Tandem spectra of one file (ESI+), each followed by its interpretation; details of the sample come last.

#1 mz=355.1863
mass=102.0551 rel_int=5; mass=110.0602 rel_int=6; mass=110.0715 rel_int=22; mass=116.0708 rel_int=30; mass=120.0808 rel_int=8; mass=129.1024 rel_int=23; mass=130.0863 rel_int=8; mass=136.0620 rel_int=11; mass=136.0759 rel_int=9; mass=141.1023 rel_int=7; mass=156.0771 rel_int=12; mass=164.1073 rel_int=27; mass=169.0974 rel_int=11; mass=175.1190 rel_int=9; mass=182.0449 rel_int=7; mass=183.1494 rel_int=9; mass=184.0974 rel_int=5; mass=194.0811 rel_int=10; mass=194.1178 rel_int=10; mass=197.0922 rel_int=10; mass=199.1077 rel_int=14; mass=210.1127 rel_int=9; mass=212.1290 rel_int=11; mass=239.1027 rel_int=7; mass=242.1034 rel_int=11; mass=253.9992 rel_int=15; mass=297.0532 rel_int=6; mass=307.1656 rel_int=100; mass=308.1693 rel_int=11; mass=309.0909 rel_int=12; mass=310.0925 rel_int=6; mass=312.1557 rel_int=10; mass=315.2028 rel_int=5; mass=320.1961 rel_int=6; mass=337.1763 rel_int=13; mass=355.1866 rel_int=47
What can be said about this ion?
Ion formula probably C17H27N2O6+. May be an in-source fragment. RT = 1.5 min.
Assigned peaks: 102.0551 C4H8NO2+; 110.0602 C6H8NO+; 116.0708 C5H10NO2+; 129.1024 C6H13N2O+; 130.0863 C6H12NO2+; 136.0759 C8H10NO+; 141.1023 C7H13N2O+; 164.1073 C10H14NO+; 169.0974 C8H13N2O2+; 182.0449 C8H8NO4+; 183.1494 C10H19N2O+; 184.0974 C9H14NO3+; 194.0811 C10H12NO3+; 194.1178 C11H16NO2+; 197.0922 C9H13N2O3+; 199.1077 C9H15N2O3+; 210.1127 C11H16NO3+; 212.1290 C11H18NO3+; 239.1027 C11H15N2O4+; 242.1034 C11H16NO5+; 307.1656 C16H23N2O4+; 337.1763 C17H25N2O5+; 355.1866 C17H27N2O6+ (precursor)

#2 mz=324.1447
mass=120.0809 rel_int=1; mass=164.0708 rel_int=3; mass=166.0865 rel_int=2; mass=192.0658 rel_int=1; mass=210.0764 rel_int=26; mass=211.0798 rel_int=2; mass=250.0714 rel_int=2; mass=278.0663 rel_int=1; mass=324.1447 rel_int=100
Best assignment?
Ranked ion formulas (unconfirmed): C16H22NO6+ (71% of fragment height). Under C16H22NO6+: main product ions: 250.0714 C12H12NO5+, 210.0764 C10H12NO4+, 192.0658 C10H10NO3+, 166.0865 C9H12NO2+, 164.0708 C9H10NO2+. RT = 1.6 min

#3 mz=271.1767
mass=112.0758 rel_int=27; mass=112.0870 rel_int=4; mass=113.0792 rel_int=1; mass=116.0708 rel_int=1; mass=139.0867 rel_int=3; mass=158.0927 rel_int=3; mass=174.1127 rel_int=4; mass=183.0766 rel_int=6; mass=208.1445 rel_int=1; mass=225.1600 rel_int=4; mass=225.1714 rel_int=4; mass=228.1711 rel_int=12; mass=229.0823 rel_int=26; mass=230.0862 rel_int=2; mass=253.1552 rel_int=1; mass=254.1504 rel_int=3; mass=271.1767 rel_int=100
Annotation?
Precursor loses NH3 to 254.1504, HNCO to 228.1711, CH2O2 to 225.1714. By mass alone: 174.1127 C8H16NO3+, 158.0927 C6H12N3O2+, 139.0867 C7H11N2O+, 112.0870 C5H10N3+, 112.0758 C6H10NO+. RT = 1.6 min

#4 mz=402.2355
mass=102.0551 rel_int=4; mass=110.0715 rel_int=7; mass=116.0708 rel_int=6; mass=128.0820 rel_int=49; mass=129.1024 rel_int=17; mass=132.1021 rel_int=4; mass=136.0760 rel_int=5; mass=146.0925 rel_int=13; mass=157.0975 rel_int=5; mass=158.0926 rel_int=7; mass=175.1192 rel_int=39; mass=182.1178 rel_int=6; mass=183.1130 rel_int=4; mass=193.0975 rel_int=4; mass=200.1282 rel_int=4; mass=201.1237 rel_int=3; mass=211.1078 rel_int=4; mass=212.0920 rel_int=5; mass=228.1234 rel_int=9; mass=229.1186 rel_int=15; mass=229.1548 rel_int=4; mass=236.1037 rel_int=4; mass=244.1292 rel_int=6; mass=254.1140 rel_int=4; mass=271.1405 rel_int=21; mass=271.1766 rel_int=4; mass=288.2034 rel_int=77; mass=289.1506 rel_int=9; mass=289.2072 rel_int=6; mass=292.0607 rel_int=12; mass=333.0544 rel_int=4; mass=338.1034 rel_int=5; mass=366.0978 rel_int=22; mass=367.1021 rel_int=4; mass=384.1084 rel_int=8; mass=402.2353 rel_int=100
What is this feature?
Ion C17H32N5O6+, likely [M+H]+ of C17H31N5O6; structure open. This scan alone may not settle the call. RT = 1.7 min.
Assigned peaks: 102.0551 C4H8NO2+; 110.0715 C5H8N3+; 116.0708 C5H10NO2+; 128.0820 C5H10N3O+; 129.1024 C6H13N2O+; 132.1021 C6H14NO2+; 136.0760 C8H10NO+; 146.0925 C5H12N3O2+; 157.0975 C7H13N2O2+; 158.0926 C6H12N3O2+; 175.1192 C6H15N4O2+; 182.1178 C10H16NO2+; 183.1130 C9H15N2O2+; 193.0975 C10H13N2O2+; 200.1282 C10H18NO3+; 201.1237 C9H17N2O3+; 211.1078 C10H15N2O3+; 212.0920 C10H14NO4+; 228.1234 C11H18NO4+; 229.1186 C10H17N2O4+; 229.1548 C11H21N2O3+; 244.1292 C10H18N3O4+; 254.1140 C11H16N3O4+; 271.1405 C11H19N4O4+; 271.1766 C12H23N4O3+; 288.2034 C12H26N5O3+; 289.1506 C11H21N4O5+; 402.2353 C17H32N5O6+ (precursor)

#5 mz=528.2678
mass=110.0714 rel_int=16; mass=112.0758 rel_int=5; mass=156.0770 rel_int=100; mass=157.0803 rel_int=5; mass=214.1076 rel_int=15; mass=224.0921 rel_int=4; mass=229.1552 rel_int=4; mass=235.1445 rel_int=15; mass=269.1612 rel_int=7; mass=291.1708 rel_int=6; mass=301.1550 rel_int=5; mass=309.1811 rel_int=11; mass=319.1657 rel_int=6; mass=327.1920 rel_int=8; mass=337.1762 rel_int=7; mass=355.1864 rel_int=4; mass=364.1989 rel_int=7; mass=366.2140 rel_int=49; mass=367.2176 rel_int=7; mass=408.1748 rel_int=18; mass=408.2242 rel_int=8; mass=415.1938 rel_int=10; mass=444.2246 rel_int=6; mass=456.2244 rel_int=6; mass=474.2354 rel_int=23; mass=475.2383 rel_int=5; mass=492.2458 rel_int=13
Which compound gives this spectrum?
Ion C23H38N5O9+, likely [M+H]+ of C23H37N5O9; structure open. RT = 1.7 min.
Assigned peaks: 110.0714 C5H8N3+; 156.0770 C6H10N3O2+; 214.1076 C10H16NO4+; 224.0921 C11H14NO4+; 229.1552 C11H21N2O3+; 235.1445 C13H19N2O2+; 269.1612 C12H21N4O3+; 291.1708 C16H23N2O3+; 301.1550 C17H21N2O3+; 309.1811 C16H25N2O4+; 319.1657 C17H23N2O4+; 327.1920 C16H27N2O5+; 337.1762 C17H25N2O5+; 355.1864 C17H27N2O6+; 364.1989 C17H26N5O4+; 366.2140 C17H28N5O4+; 415.1938 C18H29N3O8+•; 474.2354 C23H32N5O6+; 492.2458 C23H34N5O7+

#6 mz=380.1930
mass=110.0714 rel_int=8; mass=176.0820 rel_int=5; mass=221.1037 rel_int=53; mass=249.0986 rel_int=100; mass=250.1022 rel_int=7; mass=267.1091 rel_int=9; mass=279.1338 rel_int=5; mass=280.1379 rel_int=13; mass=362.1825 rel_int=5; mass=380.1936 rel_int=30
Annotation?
Ion C17H26N5O5+, likely [M+H]+ of C17H25N5O5; structure open. Likely class: Polypeptides. RT = 1.7 min.
Assigned peaks: 110.0714 C5H8N3+; 176.0820 C9H10N3O+; 221.1037 C10H13N4O2+; 249.0986 C11H13N4O3+; 267.1091 C11H15N4O4+; 279.1338 C14H19N2O4+; 362.1825 C17H24N5O4+; 380.1936 C17H26N5O5+ (precursor)

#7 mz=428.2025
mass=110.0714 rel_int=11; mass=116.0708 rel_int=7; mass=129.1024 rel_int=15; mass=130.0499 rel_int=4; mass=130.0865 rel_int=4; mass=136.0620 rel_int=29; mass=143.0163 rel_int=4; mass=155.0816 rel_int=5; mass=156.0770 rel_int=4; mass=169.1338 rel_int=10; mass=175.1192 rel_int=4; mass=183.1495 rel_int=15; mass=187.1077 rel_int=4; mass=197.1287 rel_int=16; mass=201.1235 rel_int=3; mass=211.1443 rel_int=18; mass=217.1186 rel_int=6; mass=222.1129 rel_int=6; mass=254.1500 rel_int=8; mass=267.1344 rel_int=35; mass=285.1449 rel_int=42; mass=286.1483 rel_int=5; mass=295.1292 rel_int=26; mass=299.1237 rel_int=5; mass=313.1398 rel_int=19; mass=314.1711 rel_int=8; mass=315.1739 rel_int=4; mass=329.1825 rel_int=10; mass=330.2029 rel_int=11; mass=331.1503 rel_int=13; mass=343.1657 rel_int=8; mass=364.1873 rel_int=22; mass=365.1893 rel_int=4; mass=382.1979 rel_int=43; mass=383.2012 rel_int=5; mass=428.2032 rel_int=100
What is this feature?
Ion C19H30N3O8+, likely [M+H]+ of C19H29N3O8; structure open. RT = 1.6 min.
Assigned peaks: 110.0714 C5H8N3+; 116.0708 C5H10NO2+; 129.1024 C6H13N2O+; 130.0499 C5H8NO3+; 130.0865 C6H12NO2+; 155.0816 C7H11N2O2+; 156.0770 C6H10N3O2+; 169.1338 C9H17N2O+; 183.1495 C10H19N2O+; 187.1077 C8H15N2O3+; 197.1287 C10H17N2O2+; 201.1235 C9H17N2O3+; 211.1443 C11H19N2O2+; 217.1186 C9H17N2O4+; 222.1129 C12H16NO3+; 254.1500 C12H20N3O3+; 267.1344 C13H19N2O4+; 285.1449 C13H21N2O5+; 295.1292 C14H19N2O5+; 299.1237 C13H19N2O6+; 313.1398 C14H21N2O6+; 314.1711 C14H24N3O5+; 329.1825 C16H27NO6+•; 330.2029 C15H28N3O5+; 331.1503 C14H23N2O7+; 364.1873 C18H26N3O5+; 382.1979 C18H28N3O6+; 428.2032 C19H30N3O8+ (precursor)

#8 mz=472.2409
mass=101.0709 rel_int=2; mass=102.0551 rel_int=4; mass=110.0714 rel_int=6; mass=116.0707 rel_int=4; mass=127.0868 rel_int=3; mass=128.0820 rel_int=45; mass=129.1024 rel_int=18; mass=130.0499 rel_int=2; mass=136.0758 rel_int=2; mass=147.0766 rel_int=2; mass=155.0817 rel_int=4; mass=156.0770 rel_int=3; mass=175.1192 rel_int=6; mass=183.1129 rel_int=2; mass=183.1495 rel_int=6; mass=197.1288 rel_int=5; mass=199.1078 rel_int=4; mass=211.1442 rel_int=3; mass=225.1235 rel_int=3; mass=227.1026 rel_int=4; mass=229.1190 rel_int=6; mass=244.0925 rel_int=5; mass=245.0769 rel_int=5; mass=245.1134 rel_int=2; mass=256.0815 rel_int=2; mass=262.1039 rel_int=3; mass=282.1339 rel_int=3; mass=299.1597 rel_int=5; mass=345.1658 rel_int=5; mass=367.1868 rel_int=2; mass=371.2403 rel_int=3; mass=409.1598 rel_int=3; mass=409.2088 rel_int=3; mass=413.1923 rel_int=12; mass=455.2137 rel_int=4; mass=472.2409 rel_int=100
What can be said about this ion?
Ion formula probably C20H34N5O8+. This scan alone may not settle the call. RT = 1.5 min.
Assigned peaks: 101.0709 C4H9N2O+; 102.0551 C4H8NO2+; 110.0714 C5H8N3+; 116.0707 C5H10NO2+; 127.0868 C6H11N2O+; 128.0820 C5H10N3O+; 129.1024 C6H13N2O+; 130.0499 C5H8NO3+; 136.0758 C8H10NO+; 147.0766 C5H11N2O3+; 155.0817 C7H11N2O2+; 156.0770 C6H10N3O2+; 175.1192 C6H15N4O2+; 183.1129 C9H15N2O2+; 183.1495 C10H19N2O+; 197.1288 C10H17N2O2+; 199.1078 C9H15N2O3+; 211.1442 C11H19N2O2+; 225.1235 C11H17N2O3+; 227.1026 C10H15N2O4+; 229.1190 C10H17N2O4+; 244.0925 C9H14N3O5+; 245.0769 C9H13N2O6+; 245.1134 C10H17N2O5+; 256.0815 C11H14NO6+; 262.1039 C9H16N3O6+; 282.1339 C14H20NO5+; 299.1597 C14H23N2O5+; 345.1658 C15H25N2O7+; 367.1868 C18H27N2O6+; 409.2088 C19H29N4O6+; 413.1923 C19H29N2O8+; 455.2137 C20H31N4O8+; 472.2409 C20H34N5O8+ (precursor)

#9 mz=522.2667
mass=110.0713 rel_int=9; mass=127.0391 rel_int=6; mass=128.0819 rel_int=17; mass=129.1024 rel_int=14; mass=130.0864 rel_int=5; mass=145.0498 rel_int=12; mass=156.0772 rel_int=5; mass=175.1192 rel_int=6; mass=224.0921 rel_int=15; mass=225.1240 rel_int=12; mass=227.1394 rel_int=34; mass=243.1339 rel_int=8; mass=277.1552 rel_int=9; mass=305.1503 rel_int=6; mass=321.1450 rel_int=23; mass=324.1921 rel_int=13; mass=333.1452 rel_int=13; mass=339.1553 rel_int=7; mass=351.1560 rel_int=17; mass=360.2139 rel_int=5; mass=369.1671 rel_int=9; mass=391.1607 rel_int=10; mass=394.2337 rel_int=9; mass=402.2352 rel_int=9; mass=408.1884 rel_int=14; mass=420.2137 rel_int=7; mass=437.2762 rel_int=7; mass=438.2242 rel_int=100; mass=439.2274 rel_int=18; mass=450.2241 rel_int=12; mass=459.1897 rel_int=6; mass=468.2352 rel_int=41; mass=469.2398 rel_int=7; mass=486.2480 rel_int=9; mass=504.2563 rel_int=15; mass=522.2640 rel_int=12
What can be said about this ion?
Precursor loses H2O to 504.2563, 3 H2O to 468.2352. By mass alone: 145.0498 C6H9O4+, 130.0864 C6H12NO2+, 129.1024 C6H13N2O+, 128.0819 C5H10N3O+, 127.0391 C6H7O3+, 110.0713 C5H8N3+. RT = 1.6 min

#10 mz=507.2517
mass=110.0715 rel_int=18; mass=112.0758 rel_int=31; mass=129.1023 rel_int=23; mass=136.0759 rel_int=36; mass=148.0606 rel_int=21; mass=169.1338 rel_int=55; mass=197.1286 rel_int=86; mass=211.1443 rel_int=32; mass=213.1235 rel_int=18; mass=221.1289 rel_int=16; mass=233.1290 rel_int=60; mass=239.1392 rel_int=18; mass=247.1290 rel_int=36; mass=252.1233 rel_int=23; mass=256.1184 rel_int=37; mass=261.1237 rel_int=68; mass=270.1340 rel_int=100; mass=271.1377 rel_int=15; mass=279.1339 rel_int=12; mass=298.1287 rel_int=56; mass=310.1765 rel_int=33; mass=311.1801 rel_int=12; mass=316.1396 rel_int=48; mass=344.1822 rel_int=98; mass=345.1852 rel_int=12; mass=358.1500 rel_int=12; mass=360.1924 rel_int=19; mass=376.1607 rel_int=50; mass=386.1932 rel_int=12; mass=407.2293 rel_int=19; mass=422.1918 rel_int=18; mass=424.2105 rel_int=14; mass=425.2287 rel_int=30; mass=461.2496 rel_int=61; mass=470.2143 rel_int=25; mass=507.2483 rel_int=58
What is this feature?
By mass alone: 169.1338 C9H17N2O+, 148.0606 C5H10NO4+, 136.0759 C8H10NO+, 129.1023 C6H13N2O+, 112.0758 C6H10NO+, 110.0715 C5H8N3+. Commonly read as 136.0759 (tyrosine immonium), 110.0715 (histidine immonium), though other structures fit. RT = 1.7 min

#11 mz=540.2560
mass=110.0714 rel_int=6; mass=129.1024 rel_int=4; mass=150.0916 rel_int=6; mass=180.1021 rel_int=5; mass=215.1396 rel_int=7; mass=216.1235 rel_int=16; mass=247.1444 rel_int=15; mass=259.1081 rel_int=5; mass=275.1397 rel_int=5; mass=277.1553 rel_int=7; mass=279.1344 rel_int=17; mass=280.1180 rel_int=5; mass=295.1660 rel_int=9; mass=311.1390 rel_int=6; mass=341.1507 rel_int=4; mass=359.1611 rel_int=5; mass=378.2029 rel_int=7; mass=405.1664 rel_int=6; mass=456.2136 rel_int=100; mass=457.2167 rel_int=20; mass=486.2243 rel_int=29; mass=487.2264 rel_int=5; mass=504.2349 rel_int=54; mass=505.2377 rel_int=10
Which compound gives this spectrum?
Ion formula probably C25H38N3O10+. RT = 1.6 min.
Assigned peaks: 110.0714 C5H8N3+; 129.1024 C6H13N2O+; 150.0916 C9H12NO+; 180.1021 C10H14NO2+; 215.1396 C10H19N2O3+; 216.1235 C10H18NO4+; 247.1444 C14H19N2O2+; 259.1081 C14H15N2O3+; 275.1397 C15H19N2O3+; 277.1553 C15H21N2O3+; 279.1344 C14H19N2O4+; 280.1180 C14H18NO5+; 295.1660 C15H23N2O4+; 359.1611 C19H23N2O5+; 378.2029 C19H28N3O5+; 405.1664 C20H25N2O7+; 456.2136 C24H30N3O6+; 486.2243 C25H32N3O7+; 504.2349 C25H34N3O8+

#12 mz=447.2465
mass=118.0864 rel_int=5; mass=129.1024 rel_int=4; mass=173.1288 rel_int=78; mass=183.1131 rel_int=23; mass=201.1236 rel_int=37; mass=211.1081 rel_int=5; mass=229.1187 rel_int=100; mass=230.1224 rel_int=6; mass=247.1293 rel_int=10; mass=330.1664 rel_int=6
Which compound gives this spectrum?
By mass alone: 173.1288 C8H17N2O2+, 118.0864 C5H12NO2+. RT = 1.7 min

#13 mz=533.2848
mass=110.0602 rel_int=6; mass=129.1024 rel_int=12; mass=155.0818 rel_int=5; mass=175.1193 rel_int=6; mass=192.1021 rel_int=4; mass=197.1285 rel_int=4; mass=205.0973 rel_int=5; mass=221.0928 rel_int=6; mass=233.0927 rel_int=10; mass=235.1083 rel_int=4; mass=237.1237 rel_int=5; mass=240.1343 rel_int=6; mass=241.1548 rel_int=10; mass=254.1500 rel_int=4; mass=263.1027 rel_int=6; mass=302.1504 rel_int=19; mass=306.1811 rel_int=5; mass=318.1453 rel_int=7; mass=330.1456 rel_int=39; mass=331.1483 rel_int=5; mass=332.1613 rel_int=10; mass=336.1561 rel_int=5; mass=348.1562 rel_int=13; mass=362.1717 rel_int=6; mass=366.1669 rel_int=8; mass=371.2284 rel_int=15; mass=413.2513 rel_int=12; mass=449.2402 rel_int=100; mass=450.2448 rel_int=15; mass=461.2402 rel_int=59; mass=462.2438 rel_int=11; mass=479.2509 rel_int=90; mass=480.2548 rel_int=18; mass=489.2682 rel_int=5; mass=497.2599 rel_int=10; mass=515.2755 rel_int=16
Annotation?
Precursor loses H2O to 515.2755. By mass alone: 129.1024 C6H13N2O+, 110.0602 C6H8NO+. RT = 1.6 min

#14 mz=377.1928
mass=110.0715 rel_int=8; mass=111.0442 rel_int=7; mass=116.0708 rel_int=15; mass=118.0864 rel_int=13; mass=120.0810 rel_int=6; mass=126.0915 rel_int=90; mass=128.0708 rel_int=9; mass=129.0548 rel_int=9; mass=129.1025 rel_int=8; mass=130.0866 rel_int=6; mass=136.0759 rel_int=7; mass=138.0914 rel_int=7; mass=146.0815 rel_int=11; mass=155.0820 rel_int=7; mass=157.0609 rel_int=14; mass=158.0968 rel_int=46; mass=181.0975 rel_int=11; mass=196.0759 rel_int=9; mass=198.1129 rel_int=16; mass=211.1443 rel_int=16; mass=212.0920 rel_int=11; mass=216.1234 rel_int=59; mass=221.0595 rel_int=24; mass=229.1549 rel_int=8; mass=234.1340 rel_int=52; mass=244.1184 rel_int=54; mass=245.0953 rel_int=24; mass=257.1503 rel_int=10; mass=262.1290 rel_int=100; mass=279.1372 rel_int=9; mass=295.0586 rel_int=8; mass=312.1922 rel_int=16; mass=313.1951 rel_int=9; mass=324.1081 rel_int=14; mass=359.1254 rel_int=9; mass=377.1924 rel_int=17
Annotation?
By mass alone: 158.0968 C11H12N+, 157.0609 C6H9N2O3+, 155.0820 C7H11N2O2+, 146.0815 C6H12NO3+, 138.0914 C8H12NO+, 136.0759 C8H10NO+, 130.0866 C6H12NO2+, 129.1025 C6H13N2O+, 129.0548 C6H9O3+, 128.0708 C6H10NO2+, 126.0915 C7H12NO+, 118.0864 C5H12NO2+, 116.0708 C5H10NO2+, 111.0442 C6H7O2+, 110.0715 C5H8N3+. Ranked ion formulas (unconfirmed): C16H29N2O8+ (83% of fragment height). RT = 1.6 min

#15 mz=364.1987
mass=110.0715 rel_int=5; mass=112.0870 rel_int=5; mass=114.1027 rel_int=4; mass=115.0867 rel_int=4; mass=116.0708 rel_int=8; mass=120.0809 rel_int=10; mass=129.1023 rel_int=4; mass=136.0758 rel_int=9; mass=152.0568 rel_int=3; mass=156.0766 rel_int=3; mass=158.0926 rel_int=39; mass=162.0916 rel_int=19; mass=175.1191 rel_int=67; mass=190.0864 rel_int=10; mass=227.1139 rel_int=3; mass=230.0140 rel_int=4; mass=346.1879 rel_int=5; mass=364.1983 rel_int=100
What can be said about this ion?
[M+H]+ of C17H25N5O4; a weak lead is CC(=O)NC(Cc1ccccc1)C(=O)NC(CCCN=C(N)N)C(=O)O or something close to it. RT = 1.7 min.
Chance of each structure for C17H25N5O4 [M+H]+: CC(=O)NC(Cc1ccccc1)C(=O)NC(CCCN=C(N)N)C(=O)O, p=0.56; none of these, p=0.44
Assigned peaks: 110.0715 C5H8N3+; 112.0870 C5H10N3+; 114.1027 C5H12N3+; 115.0867 C5H11N2O+; 116.0708 C5H10NO2+; 129.1023 C6H13N2O+; 136.0758 C8H10NO+; 152.0568 C5H6N5O+; 156.0766 C6H10N3O2+; 158.0926 C6H12N3O2+; 162.0916 C10H12NO+; 175.1191 C6H15N4O2+; 190.0864 C11H12NO2+; 227.1139 C9H15N4O3+; 346.1879 C17H24N5O3+; 364.1983 C17H26N5O4+ (precursor)

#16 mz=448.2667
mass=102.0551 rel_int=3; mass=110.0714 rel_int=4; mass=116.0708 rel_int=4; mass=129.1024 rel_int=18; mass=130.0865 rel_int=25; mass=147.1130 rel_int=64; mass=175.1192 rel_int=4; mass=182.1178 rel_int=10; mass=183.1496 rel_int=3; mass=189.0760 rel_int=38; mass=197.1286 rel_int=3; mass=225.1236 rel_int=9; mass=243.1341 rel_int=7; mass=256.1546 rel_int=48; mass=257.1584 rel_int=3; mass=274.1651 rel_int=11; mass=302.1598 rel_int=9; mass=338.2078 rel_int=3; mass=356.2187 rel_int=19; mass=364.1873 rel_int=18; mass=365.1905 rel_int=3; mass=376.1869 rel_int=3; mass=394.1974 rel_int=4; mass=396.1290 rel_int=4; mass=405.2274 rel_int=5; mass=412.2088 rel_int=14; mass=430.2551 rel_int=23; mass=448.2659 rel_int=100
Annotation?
Ion formula probably C20H38N3O8+. RT = 1.5 min.
Assigned peaks: 102.0551 C4H8NO2+; 110.0714 C5H8N3+; 116.0708 C5H10NO2+; 129.1024 C6H13N2O+; 130.0865 C6H12NO2+; 147.1130 C6H15N2O2+; 182.1178 C10H16NO2+; 183.1496 C10H19N2O+; 189.0760 C8H13O5+; 197.1286 C10H17N2O2+; 225.1236 C11H17N2O3+; 243.1341 C11H19N2O4+; 256.1546 C13H22NO4+; 274.1651 C13H24NO5+; 302.1598 C14H24NO6+; 338.2078 C17H28N3O4+; 356.2187 C17H30N3O5+; 364.1873 C18H26N3O5+; 430.2551 C20H36N3O7+; 448.2659 C20H38N3O8+ (precursor)

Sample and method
Sample origin: Bradyrhizobium sp. CF659
Mass spectrometer: Q Exactive
Material: culture supernatant
Medium: R2A
Method: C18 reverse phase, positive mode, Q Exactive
Strain: Bradyrhizobium sp. CF659
Extract: methanol-water (1:1)
Dataset: Populus trees 153 microbial isolates
Tags: Populus tree, Plant-microbiome
Repository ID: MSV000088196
